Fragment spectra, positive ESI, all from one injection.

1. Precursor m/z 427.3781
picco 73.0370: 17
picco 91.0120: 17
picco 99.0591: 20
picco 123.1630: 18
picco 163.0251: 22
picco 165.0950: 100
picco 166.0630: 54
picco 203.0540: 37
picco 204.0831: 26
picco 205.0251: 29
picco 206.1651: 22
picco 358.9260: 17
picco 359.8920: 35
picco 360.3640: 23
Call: The ion is C26H51O4+. This scan alone may not settle the call. Some main peaks are unassigned, so the spectrum may be mixed. tR 35.2 min.

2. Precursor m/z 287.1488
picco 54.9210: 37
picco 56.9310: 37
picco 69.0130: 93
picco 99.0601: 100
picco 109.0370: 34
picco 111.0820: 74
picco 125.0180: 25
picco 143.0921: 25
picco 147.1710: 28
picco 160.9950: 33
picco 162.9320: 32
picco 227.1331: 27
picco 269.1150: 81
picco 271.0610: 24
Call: No annotation. tR 35.2 min.

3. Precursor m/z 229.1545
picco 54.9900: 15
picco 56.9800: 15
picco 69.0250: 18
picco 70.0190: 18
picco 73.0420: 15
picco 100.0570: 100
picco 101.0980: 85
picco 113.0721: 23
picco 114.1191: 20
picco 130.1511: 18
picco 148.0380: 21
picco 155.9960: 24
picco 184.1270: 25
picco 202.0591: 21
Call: Tentative composition C11H21N2O3+. This scan alone may not settle the call. Some main peaks are unassigned, so the spectrum may be mixed. tR 35.2 min.

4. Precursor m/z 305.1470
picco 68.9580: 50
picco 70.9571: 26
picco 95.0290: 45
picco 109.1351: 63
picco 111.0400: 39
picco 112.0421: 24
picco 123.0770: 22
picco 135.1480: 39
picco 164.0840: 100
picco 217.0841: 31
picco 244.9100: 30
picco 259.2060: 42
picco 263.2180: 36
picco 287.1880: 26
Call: Tentative composition C14H22N2NaO4+. Another ion of the same compound would help confirm this. Some main peaks are unassigned, so the spectrum may be mixed. tR 35.2 min.

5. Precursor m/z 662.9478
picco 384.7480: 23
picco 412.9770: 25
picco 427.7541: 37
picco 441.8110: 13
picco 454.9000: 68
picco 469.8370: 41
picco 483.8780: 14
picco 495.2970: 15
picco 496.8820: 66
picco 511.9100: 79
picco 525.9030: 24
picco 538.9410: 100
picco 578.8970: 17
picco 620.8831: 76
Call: Reads as inorganic or metal-containing ion. tR 35.2 min.

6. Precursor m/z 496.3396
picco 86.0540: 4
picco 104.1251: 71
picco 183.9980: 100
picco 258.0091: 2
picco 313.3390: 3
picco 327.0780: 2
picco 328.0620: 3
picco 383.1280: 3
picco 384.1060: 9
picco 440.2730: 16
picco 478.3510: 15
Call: Tentative composition C24H51NO7P+. This scan alone may not settle the call. Some main peaks are unassigned, so the spectrum may be mixed. tR 35.2 min.

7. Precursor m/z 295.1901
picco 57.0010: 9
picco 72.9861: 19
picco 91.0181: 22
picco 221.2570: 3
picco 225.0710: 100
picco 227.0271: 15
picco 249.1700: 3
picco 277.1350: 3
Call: Reads as siloxane background ion. This scan alone may not settle the call. tR 35.2 min.

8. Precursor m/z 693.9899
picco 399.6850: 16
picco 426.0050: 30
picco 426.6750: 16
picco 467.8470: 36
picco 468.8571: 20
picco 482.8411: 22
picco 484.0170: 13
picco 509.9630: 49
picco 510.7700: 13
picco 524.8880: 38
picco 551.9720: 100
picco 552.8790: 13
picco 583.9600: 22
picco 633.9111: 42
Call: Reads as inorganic or metal-containing ion. tR 35.2 min.

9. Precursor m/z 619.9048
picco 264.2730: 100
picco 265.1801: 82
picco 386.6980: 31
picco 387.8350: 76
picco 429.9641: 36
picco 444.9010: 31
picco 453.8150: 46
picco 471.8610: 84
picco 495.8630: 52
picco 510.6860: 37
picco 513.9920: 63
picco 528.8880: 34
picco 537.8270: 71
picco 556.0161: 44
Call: Reads as inorganic or metal-containing ion. tR 35.2 min.

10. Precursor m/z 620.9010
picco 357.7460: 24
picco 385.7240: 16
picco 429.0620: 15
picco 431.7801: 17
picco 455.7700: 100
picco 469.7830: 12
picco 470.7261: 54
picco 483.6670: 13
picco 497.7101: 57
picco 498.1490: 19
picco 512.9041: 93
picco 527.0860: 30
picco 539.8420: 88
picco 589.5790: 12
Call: Reads as inorganic or metal-containing ion. tR 35.2 min.

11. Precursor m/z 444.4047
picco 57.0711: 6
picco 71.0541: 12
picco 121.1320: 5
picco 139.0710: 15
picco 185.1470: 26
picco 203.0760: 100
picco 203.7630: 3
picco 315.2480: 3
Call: Tentative composition C26H54NO4+. This scan alone may not settle the call. Some main peaks are unassigned, so the spectrum may be mixed. tR 35.2 min.

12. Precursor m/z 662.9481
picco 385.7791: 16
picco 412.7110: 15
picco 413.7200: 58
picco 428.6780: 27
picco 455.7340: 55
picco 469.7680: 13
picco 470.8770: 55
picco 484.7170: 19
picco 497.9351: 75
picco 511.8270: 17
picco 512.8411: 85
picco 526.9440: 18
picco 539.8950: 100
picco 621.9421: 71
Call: Reads as inorganic or metal-containing ion. tR 35.2 min.

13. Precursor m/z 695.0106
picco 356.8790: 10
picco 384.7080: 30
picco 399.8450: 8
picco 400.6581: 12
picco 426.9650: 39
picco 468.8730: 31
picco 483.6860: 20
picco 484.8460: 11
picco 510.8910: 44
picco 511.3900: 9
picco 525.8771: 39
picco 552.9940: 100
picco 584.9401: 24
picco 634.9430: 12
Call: Reads as inorganic or metal-containing ion. tR 35.2 min.

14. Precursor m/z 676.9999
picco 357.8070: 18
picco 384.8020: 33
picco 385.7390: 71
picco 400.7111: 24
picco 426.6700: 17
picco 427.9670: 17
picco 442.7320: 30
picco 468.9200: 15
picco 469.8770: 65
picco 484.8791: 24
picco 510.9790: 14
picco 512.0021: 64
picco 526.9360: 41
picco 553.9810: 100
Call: Reads as inorganic or metal-containing ion. tR 35.2 min.

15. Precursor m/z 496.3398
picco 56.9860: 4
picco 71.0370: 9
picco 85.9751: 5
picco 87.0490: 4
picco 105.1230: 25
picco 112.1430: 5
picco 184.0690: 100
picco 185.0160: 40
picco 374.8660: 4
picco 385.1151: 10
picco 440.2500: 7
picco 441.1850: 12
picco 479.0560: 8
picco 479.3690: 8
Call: Tentative composition C24H51NO7P+. tR 35.2 min.

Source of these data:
Organism: Homo sapiens
Instrument: Orbitrap Eclipse
Sample: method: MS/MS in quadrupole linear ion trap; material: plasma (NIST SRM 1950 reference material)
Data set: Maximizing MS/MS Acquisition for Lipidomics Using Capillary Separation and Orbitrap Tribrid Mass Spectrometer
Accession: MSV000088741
